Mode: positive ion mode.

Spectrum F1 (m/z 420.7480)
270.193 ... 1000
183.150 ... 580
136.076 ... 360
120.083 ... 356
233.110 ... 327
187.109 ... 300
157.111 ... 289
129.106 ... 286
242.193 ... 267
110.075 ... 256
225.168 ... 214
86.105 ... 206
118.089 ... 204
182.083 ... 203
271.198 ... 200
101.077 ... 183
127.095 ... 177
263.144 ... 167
Small ions: 136.076 C8H10NO+. Possible markers: 136.076 (tyrosine immonium). RT 3.6 min.

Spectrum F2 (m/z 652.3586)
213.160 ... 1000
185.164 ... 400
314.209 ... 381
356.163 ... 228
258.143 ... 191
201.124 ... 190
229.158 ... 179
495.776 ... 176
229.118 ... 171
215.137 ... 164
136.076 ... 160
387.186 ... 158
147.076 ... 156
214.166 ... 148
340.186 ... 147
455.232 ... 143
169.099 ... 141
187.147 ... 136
Likely formula C32H50N4O10 ([M+H]+, ion C32H51N4O10+). The selected precursor is its M+1 isotope peak. RT 4.0 min.

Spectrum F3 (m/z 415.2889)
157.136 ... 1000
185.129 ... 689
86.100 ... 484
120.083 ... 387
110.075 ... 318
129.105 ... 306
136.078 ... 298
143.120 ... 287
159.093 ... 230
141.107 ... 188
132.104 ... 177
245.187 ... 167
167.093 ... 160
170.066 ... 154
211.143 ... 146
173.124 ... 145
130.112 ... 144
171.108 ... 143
Composition C20H39N4O5+; not identified further. A better scan would help confirm this. Some main peaks are unassigned, so the spectrum may be mixed. RT 3.7 min.

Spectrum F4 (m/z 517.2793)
159.093 ... 1000
237.135 ... 935
129.105 ... 742
86.102 ... 532
170.060 ... 456
110.077 ... 418
166.063 ... 403
215.135 ... 302
201.124 ... 301 <C9H17N2O3+>
209.139 ... 296 <C9H21O5+>
186.125 ... 293
267.187 ... 265
244.127 ... 260 <C5H18N5O6+>
350.221 ... 257
130.054 ... 222
285.188 ... 211 <C12H25N6S+>
338.249 ... 195 <C15H36N3O3S+>
200.113 ... 178
Best ion formula, uncertain: C22H41N6O6S+. The call may need more than this one scan. RT 4.0 min.

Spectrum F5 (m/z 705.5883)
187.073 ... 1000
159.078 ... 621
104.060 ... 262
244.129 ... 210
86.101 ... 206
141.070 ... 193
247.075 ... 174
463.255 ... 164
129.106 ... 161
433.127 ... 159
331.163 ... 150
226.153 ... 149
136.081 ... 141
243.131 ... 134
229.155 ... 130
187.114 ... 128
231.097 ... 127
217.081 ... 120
Small ions: 159.078 C6H11N2O3+, 141.070 C11H9+. RT 4.2 min.

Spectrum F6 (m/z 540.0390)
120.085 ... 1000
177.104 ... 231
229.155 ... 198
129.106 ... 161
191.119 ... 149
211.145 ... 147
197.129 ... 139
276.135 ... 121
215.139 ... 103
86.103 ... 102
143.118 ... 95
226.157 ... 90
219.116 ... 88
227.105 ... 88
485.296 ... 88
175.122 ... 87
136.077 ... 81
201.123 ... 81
Small ions: 143.118 C7H15N2O+, 136.077 C8H10NO+. RT 3.8 min.

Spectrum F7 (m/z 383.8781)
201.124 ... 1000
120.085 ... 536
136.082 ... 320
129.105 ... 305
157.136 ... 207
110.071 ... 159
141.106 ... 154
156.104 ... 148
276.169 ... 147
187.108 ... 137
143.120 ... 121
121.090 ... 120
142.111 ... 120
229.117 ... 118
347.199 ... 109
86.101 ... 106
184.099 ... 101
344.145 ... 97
Small ions: 110.071 C5H8N3+. Possible markers: 110.071 (histidine immonium). RT 3.5 min.

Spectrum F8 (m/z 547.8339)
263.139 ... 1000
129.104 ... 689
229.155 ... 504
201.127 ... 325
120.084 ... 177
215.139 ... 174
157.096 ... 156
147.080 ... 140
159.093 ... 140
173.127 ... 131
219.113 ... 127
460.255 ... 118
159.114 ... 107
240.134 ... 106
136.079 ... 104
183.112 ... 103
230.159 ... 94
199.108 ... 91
Small ions: 159.114 C7H15N2O2+. RT 3.9 min.

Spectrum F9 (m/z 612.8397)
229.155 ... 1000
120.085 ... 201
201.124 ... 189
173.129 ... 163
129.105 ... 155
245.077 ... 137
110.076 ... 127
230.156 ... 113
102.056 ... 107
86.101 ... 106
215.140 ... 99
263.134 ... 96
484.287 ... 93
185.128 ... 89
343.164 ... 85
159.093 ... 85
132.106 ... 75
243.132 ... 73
Small ions: 159.093 C10H11N2+, 102.056 C4H8NO2+. RT 4.1 min.

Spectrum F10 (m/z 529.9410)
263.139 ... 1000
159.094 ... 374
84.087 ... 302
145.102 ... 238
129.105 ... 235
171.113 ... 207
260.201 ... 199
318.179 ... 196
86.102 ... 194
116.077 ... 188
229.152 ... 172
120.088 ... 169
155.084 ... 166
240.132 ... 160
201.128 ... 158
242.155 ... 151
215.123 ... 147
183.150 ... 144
Small ions: 145.102 C11H13+. RT 4.0 min.

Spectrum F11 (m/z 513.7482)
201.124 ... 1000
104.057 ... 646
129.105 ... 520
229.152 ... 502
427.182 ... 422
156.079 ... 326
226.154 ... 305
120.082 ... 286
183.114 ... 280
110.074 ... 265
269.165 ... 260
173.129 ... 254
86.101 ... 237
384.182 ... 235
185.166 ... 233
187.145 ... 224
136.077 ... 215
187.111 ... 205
Small ions: 173.129 C8H17N2O2+, 120.082 C8H10N+. Possible markers: 120.082 (phenylalanine immonium). RT 3.6 min.

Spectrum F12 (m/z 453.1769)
104.057 ... 1000
200.071 ... 951
175.088 ... 797 <C10H11N2O+>
120.084 ... 674 <C5H14NS+>
146.066 ... 639
221.093 ... 442 <C11H13N2O3+>
246.075 ... 391 <C11H10N4O3+•>
166.087 ... 202 <C9H12NO2+>
182.062 ... 173
172.079 ... 171
201.075 ... 170
87.061 ... 146
98.065 ... 123
130.069 ... 109 <C6H12NS+>
234.124 ... 96 <C12H16N3O2+>
149.060 ... 91 <C9H9O2+>
217.096 ... 91
173.075 ... 91 <C7H13N2OS+>
Likely formula C20H28N4O6S ([M+H]+, ion C20H29N4O6S+). RT 3.8 min.
Chance of each structure for C20H28N4O6S [M+H]+: 0.23 CSCCC(NC(C)=O)C(=O)NC(CC(N)=O)C(=O)NC(Cc1ccccc1)C(=O)O (in silico); 0.77 something else

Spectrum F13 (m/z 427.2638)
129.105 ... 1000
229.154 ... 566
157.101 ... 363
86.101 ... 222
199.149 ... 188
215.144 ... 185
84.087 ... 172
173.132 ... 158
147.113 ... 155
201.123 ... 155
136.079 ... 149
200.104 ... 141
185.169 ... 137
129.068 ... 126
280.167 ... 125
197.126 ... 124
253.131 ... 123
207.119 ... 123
Small ions: 147.113 C6H15N2O2+. RT 3.5 min.

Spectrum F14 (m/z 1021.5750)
464.287 ... 1000
522.287 ... 503
465.286 ... 451
462.264 ... 382
244.093 ... 279
500.305 ... 254
120.083 ... 250
319.196 ... 237 <C16H31O4S+>
482.285 ... 214
357.129 ... 210
470.226 ... 206
463.274 ... 204
709.336 ... 198
480.278 ... 181
218.156 ... 153 <C14H20NO+>
229.083 ... 142
320.201 ... 127
560.277 ... 127
Composition C52H90N2NaO12S2+; not identified further. A better scan would help confirm this. RT 5.2 min.

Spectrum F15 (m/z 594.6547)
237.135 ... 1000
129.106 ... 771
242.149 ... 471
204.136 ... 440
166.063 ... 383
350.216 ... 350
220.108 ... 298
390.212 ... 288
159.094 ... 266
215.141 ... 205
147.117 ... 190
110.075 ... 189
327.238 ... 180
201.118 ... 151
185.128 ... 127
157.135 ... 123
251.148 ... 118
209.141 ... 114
Small ions: 157.135 C8H17N2O+, 147.117 C11H15+. RT 3.8 min.

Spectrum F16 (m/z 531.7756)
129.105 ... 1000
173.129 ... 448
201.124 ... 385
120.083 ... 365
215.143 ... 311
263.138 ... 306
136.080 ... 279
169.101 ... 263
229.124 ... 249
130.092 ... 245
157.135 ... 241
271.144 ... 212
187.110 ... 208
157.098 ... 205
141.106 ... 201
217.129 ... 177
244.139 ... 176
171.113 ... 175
Small ions: 157.135 C8H17N2O+. RT 3.7 min.

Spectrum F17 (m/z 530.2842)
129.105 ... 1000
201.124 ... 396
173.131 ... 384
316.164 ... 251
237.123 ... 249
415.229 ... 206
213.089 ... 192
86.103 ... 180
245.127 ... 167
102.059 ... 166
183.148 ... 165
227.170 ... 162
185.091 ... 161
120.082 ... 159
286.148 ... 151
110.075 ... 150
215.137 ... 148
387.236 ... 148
Small ions: 120.082 C8H10N+. Possible markers: 120.082 (phenylalanine immonium). RT 3.6 min.

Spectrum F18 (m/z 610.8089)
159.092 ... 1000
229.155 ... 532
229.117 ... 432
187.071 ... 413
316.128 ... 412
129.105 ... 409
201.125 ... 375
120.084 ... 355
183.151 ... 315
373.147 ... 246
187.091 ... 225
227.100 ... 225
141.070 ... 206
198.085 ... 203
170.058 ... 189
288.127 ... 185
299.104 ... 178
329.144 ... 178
Small ions: 159.092 C10H11N2+, 141.070 C11H9+. Possible markers: 159.092 (tryptophan immonium). RT 3.7 min.

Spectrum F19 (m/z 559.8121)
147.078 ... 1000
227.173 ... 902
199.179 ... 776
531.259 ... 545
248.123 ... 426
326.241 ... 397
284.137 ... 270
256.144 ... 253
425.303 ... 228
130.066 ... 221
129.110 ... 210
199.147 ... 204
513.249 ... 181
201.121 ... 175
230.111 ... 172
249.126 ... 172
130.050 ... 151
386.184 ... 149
Small ions: 130.066 C9H8N+, 130.050 C5H8NO3+. Possible markers: 130.066 (indole methylene). RT 4.4 min.

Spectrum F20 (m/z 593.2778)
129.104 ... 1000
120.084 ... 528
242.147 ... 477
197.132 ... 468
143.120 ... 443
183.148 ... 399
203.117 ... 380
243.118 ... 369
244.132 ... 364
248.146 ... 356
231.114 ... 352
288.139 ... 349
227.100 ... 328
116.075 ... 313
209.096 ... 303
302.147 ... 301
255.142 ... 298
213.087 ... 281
Unassigned. RT 3.5 min.

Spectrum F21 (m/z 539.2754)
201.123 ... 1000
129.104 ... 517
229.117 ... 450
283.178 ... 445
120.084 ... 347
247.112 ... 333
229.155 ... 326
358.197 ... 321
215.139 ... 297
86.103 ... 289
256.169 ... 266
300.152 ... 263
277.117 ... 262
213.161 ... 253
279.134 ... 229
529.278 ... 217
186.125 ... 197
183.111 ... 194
No confident match or formula. RT 3.7 min.

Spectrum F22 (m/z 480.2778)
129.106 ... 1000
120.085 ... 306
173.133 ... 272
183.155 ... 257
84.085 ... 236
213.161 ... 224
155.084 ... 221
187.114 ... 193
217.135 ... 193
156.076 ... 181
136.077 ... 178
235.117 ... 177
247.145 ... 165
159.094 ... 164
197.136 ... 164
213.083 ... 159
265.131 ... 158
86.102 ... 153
Best ion formula, uncertain: C23H38N5O6+. RT 3.5 min.

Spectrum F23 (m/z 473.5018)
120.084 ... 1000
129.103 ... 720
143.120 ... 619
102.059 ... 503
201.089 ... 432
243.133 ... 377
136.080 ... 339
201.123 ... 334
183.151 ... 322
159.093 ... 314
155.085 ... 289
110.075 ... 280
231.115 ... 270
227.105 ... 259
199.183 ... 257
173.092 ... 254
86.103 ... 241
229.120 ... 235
Small ions: 173.092 C7H13N2O3+, 129.103 C6H13N2O+. RT 3.7 min.

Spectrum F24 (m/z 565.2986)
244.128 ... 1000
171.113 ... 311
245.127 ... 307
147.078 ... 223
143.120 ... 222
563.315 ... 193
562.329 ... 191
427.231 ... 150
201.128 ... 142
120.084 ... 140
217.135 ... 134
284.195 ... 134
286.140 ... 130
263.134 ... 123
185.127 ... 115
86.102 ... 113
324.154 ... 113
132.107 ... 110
No annotation. RT 3.9 min.

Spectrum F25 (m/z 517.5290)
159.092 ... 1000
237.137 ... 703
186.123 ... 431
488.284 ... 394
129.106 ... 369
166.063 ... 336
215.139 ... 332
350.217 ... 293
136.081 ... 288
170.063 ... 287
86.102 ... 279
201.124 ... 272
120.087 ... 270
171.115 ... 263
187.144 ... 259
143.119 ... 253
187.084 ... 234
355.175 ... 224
Small ions: 159.092 C10H11N2+. Possible markers: 159.092 (tryptophan immonium). RT 4.0 min.

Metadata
Source: Mus musculus
MS platform: maXis 4G
Study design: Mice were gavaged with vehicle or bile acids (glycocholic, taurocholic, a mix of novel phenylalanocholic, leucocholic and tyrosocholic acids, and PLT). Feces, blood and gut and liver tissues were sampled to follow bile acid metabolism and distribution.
Extract: methanol-water (7:3)
Treatment: taurocholic acid gavage
Material: duodenum
Project: Bile acids gavage experiment
